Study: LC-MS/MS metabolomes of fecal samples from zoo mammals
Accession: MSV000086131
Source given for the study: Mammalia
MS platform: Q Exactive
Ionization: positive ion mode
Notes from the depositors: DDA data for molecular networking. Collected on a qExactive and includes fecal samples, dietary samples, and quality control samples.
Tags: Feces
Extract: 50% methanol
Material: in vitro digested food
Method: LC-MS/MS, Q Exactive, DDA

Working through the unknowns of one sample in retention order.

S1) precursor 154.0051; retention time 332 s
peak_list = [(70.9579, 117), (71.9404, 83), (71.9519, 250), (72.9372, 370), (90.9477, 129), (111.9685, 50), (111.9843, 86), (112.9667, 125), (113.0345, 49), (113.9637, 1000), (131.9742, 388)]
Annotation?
Reads as inorganic or metal-containing ion.

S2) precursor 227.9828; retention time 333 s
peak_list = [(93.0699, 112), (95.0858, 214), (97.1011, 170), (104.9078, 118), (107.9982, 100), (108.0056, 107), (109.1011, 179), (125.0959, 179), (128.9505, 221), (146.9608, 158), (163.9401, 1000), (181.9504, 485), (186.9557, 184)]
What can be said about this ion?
Reads as inorganic or metal-containing ion.

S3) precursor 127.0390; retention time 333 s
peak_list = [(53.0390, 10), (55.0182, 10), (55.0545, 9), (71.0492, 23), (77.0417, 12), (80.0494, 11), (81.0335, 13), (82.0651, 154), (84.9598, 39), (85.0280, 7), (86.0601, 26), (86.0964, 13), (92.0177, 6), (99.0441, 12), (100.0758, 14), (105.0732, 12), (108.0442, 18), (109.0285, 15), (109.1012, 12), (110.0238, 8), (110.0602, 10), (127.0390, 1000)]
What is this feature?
The ion is C6H7O3+.

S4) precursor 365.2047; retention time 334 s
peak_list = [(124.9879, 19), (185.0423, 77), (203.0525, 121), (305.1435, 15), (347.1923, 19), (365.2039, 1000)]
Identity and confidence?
The ion is C17H30N2NaO5+. This ion alone may not settle the call.

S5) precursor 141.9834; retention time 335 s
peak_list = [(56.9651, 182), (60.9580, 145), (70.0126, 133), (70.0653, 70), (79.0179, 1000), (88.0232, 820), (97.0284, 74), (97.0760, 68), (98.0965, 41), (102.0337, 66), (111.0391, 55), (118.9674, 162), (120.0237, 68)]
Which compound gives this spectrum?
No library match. No confident formula. Fragments with one fitting formula: 79.0179 C5H3O+.

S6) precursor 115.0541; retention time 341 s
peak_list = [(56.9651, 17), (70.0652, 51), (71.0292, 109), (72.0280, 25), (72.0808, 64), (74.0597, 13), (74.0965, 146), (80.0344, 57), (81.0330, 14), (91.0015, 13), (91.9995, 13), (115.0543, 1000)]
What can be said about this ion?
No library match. No confident formula.

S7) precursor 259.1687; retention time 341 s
peak_list = [(55.0546, 142, "C4H7+"), (83.0492, 70, "C5H7O+ (C12H16O lost)"), (101.0597, 273, "C5H9O2+ (C12H14 lost)"), (105.0700, 80, "C8H9+ (C9H14O2 lost)"), (131.0856, 135, "C10H11+ (C7H12O2 lost)"), (133.1013, 89, "C10H13+ (C7H10O2 lost)"), (145.1012, 163, "C11H13+ (C6H10O2 lost)"), (157.1013, 76, "C12H13+ (C5H10O2 lost)"), (158.1090, 120, "C12H14+•"), (159.1169, 937, "C12H15+ (C5H8O2 lost)"), (171.1168, 126, "C13H15+ (C4H8O2 lost)"), (183.0855, 93), (196.0932, 70), (197.1326, 99, "C15H17+ (C2H6O2 lost)"), (199.1481, 279, "C15H19+ (C2H4O2 lost)"), (213.1637, 130, "C16H21+ (CH2O2 lost)"), (215.1193, 167), (223.1482, 103, "C17H19+ (2 H2O lost)"), (224.1245, 1000), (236.1341, 92), (241.1586, 126, "C17H21O+ (H2O lost)"), (259.1691, 267, "precursor")]
Identity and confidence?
The ion is C17H23O2+.

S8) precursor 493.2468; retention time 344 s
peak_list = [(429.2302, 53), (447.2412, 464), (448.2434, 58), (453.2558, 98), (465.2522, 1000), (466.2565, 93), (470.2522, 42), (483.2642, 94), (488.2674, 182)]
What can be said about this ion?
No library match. Candidate ion formulas, none certain: C26H38ClN2O5+ 0.10. Mass differences fit CO to 465.2522, CH2O2 to 447.2412.
